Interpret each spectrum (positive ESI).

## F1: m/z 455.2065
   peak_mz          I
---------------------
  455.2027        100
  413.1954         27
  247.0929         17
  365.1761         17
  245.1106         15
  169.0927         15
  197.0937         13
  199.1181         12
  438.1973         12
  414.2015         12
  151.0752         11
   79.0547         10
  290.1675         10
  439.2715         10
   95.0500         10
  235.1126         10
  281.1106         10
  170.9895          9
Best ion formula, uncertain: C26H31O7+. This scan alone may not settle the call. Elutes at 252 s.

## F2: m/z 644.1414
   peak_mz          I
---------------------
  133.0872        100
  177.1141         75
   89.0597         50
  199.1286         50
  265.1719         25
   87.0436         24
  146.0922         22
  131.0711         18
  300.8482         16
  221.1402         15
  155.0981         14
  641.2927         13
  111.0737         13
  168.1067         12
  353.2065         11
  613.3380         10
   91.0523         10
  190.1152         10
Best ion formula, uncertain: C26H30NO18+. This scan alone may not settle the call. Elutes at 252 s.

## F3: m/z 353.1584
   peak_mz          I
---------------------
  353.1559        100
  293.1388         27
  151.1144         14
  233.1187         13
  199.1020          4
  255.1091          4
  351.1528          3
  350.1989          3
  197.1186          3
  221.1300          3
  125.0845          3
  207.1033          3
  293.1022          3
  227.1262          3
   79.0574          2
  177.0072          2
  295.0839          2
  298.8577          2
Best ion formula, uncertain: C16H26NaO7+. This scan alone may not settle the call. Elutes at 253 s.

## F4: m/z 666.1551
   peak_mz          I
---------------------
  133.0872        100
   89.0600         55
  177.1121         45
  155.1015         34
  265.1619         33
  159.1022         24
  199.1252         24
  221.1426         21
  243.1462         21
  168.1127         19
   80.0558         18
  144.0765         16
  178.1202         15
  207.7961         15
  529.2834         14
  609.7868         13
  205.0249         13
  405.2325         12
Fragments with one fitting formula: 159.1022 C8H15O3+, 89.0600 C4H9O2+. Possible markers: 89.0600 (polyethylene glycol unit). No formula scored well. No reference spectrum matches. Elutes at 253 s.

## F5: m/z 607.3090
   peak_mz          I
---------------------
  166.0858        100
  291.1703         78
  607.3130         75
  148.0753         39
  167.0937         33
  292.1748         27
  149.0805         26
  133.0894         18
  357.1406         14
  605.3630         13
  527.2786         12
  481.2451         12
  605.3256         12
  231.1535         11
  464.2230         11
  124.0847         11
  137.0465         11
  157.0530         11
Best ion formula, uncertain: C33H43N4O7+. This scan alone may not settle the call. Confidence 0.66. Elutes at 254 s.
Annotated peaks: m/z 148.0753 C9H10NO+ | m/z 149.0805 C6H13O4+ | m/z 166.0858 C9H12NO2+ | m/z 167.0937 C9H13NO2+• | m/z 291.1703 C16H23N2O3+ | m/z 357.1406 C14H21N4O7+ | m/z 464.2230 C31H30NO3+ | m/z 527.2786 C32H37N3O4+• | m/z 607.3130 C33H43N4O7+ (precursor)

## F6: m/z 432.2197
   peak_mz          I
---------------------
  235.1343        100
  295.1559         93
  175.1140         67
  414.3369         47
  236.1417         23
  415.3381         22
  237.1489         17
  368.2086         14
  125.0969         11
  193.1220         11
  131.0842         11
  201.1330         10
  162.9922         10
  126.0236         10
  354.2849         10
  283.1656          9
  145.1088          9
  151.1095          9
Best ion formula, uncertain: C20H34NO9+. This scan alone may not settle the call. Confidence 0.78. Elutes at 254 s.
Annotated peaks: m/z 193.1220 C12H17O2+ | m/z 235.1343 C17H17N+• | m/z 236.1417 C17H18N+ | m/z 237.1489 C14H21O3+ | m/z 295.1559 C19H21NO2+•

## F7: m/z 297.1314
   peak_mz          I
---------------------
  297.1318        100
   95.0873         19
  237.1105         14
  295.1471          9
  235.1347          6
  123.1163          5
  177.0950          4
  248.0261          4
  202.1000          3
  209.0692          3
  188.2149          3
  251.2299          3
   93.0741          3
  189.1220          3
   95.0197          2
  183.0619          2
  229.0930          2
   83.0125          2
Best ion formula, uncertain: C13H22NaO6+. This scan alone may not settle the call. Elutes at 256 s.

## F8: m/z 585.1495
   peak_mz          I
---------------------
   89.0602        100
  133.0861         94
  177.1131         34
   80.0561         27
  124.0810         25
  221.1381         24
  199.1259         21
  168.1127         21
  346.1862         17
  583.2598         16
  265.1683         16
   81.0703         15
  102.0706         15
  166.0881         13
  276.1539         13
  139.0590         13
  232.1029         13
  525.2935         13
Fragments with one fitting formula: 89.0602 C4H9O2+, 81.0703 C6H9+. Possible markers: 89.0602 (polyethylene glycol unit). No formula scored well. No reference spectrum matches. Elutes at 256 s.

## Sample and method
Organism: Homo sapiens
Acquired on: maXis
Study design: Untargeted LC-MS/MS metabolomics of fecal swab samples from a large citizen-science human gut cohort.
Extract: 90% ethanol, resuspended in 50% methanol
Material: feces
Title: AmericanGut3K dataset
